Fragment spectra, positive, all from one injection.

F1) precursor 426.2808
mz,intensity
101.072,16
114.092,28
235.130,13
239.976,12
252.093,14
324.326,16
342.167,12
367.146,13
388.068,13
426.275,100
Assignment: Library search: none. No confident formula. Low-mass fragments fit 101.072 C4H9N2O+. RT 6.8 min.

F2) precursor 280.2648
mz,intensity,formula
95.085,5,C7H11+
97.103,5,
109.099,7,
149.133,5,C11H17+
165.162,4,
179.182,4,
245.224,17,C18H29+ (H2O + NH3 lost)
263.235,32,C18H31O+ (NH3 lost)
264.240,10,
280.264,100,C18H34NO+ (precursor)
Assignment: Probably FA 18:2 amide, C18H33NO, as [M+H]+. Confidence 0.74. RT 6.8 min.

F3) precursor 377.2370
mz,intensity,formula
119.016,100,C4H7O2S+
120.023,15,
120.996,44,C3H5O3S+
139.006,62,C3H7O4S+
175.042,14,C7H11O3S+
191.037,76,C7H11O4S+
195.132,10,
209.049,21,
307.197,44,
377.233,19,C19H37O5S+ (precursor)
Assignment: Ion C19H37O5S+, likely [M+H]+ of C19H36O5S; structure open. Confidence 0.72. RT 6.8 min.

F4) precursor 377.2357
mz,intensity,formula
119.016,100,C4H7O2S+
120.018,14,
120.995,34,C3H5O3S+
121.011,12,C7H5S+
139.006,47,C3H7O4S+
191.036,53,C7H11O4S+
195.127,9,
209.045,11,
307.192,33,C15H31O4S+ (C4H6O lost)
308.194,7,
Assignment: Ion C19H37O5S+, likely [M+H]+ of C19H36O5S; structure open. Confidence 0.74. RT 6.9 min.

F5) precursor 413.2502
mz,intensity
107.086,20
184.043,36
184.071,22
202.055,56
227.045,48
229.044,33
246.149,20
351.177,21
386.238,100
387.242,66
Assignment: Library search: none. No confident formula. Precursor loses HCN to 386.238. Low-mass fragments fit 107.086 C8H11+. RT 6.9 min.

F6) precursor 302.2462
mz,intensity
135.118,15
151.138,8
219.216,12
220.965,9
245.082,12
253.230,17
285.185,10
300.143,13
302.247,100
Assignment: Ion formula probably C20H32NO+. This scan alone may not settle the call. RT 6.9 min.

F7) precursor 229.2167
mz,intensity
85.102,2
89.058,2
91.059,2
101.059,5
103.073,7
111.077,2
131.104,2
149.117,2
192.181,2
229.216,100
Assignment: Ion C14H29O2+, likely [M+H]+ of C14H28O2; structure open. RT 6.9 min.

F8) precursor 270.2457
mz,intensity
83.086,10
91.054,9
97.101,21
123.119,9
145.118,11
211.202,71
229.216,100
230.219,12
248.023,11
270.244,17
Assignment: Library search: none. No confident formula. RT 6.9 min.

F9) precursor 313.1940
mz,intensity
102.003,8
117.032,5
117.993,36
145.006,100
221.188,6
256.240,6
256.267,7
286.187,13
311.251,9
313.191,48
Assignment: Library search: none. Tentative formulas, best first: C16H29N2O2S+ (42% of fragment height). RT 7.0 min.

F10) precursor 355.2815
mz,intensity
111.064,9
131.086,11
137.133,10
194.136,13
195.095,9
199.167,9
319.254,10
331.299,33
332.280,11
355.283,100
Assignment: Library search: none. No confident formula. Low-mass fragments fit 137.133 C10H17+, 131.086 C10H11+. RT 7.0 min.

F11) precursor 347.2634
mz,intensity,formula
85.098,10,
105.001,100,C3H5O2S+
118.030,8,
123.010,22,C3H7O3S+
159.050,12,
160.006,8,
177.061,13,
177.090,8,
291.201,80,C15H31O3S+ (C4H8 lost)
328.193,29,
Assignment: Ion C19H39O3S+, likely [M+H]+ of C19H38O3S; structure open. This scan alone may not settle the call. Confidence 0.85. RT 7.0 min.

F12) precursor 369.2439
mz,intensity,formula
100.110,10,
191.177,8,
265.162,8,
269.210,6,
313.180,60,C15H30NaO3S+ (C4H8 lost)
352.316,15,
367.196,6,
367.229,7,
367.287,6,
369.246,100,C19H38NaO3S+ (precursor)
Assignment: Ion C19H38NaO3S+, likely [M+Na]+ of C19H38O3S; structure open. Another ion of the same compound would help confirm this. Confidence 0.85. RT 7.0 min.

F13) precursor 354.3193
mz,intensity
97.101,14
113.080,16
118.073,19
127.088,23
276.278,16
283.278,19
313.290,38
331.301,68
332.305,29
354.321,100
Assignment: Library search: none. No confident formula. Low-mass fragments fit 97.101 C7H13+. RT 7.1 min.

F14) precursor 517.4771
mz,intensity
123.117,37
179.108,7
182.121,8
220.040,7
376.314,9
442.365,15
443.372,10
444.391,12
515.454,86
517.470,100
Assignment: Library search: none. No confident formula. Low-mass fragments fit 123.117 C9H15+. RT 7.1 min.

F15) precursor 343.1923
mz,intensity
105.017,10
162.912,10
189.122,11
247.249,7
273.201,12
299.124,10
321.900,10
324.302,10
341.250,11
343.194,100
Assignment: Ion formula C16H32NaO4S+; adduct and structure open. Another ion of the same compound would help confirm this. RT 7.1 min.

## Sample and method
Sample origin: Homo sapiens
MS platform: maXis
Study design: Saliva from children with severe dental caries and caries-free children was profiled by untargeted LC-MS/MS to check whether small-molecule profiles differ with oral health status. The results were compared with biosynthetic gene clusters predicted from oral metagenomes.
Dentition stage: Mixed
Material: saliva
Clinical group: healthy, caries free
Extract: methanol-water (4:1)
Method: C18 reverse phase, ESI positive, maXis
Project: Children Saliva
Keywords: Saliva Childhood Caries Health
